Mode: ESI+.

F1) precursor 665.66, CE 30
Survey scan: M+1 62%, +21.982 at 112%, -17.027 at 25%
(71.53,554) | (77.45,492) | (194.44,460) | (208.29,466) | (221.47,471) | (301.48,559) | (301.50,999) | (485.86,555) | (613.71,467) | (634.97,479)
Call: Tentative composition C42H85N2O3+. This scan alone may not settle the call. It comes off at 20.1 min.

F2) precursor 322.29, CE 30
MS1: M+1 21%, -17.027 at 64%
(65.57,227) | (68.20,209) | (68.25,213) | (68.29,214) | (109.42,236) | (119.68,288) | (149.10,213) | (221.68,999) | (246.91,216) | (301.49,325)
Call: Ion formula C17H40NO4+; adduct and structure open. This scan alone may not settle the call. It comes off at 20.1 min.

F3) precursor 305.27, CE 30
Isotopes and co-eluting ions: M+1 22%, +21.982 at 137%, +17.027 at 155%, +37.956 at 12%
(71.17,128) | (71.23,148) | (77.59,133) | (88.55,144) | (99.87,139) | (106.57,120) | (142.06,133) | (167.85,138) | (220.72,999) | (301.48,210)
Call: Ion formula C17H37O4+; adduct and structure open. This scan alone may not settle the call. It comes off at 20.1 min.

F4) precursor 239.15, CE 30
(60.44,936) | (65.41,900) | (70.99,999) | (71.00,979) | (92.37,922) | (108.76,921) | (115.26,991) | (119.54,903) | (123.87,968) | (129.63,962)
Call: Ion formula C10H23O6+; adduct and structure open. This scan alone may not settle the call. The spectrum may be mixed. It comes off at 20.1 min.

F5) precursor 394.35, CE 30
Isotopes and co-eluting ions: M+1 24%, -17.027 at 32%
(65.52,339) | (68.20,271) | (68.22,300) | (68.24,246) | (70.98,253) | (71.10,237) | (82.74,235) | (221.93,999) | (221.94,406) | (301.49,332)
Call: Ion formula C21H48NO5+; adduct and structure open. This scan alone may not settle the call. It comes off at 20.1 min.

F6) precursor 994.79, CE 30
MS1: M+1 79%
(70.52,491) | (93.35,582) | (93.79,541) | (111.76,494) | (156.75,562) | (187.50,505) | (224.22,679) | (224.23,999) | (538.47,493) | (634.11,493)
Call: Ion formula C63H105NNaO6+; adduct and structure open. This ion alone may not settle the call. It comes off at 20.1 min.

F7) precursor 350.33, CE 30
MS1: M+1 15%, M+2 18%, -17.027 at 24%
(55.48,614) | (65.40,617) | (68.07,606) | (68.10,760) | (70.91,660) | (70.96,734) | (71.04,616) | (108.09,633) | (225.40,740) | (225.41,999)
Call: Ion formula C19H44NO4+; adduct and structure open. This scan alone may not settle the call. It comes off at 20.1 min.

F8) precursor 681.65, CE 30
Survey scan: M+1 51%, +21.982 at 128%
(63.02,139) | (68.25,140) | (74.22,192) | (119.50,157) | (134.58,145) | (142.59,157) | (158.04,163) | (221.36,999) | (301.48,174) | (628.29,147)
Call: Ion formula C42H85N2O4+; adduct and structure open. This scan alone may not settle the call. It comes off at 20.1 min.

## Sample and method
Instrument: Thermo Q Exactive HF-X Orbitrap
Preparation in this study: Plasma fractionated by FPLC (Superose 6); lipids extracted with MTBE/methanol/water with SPLASH internal standard; reversed-phase C30 LC-MS, Q Exactive HF-X, polarity switching, 200-1400 m/z.
Sample: run type: pooled QC; method: reversed phase C30, polarity switching; sec fraction: QC Pool; sample source: Plasma VLDL Fraction; material: Blood (plasma)
Study: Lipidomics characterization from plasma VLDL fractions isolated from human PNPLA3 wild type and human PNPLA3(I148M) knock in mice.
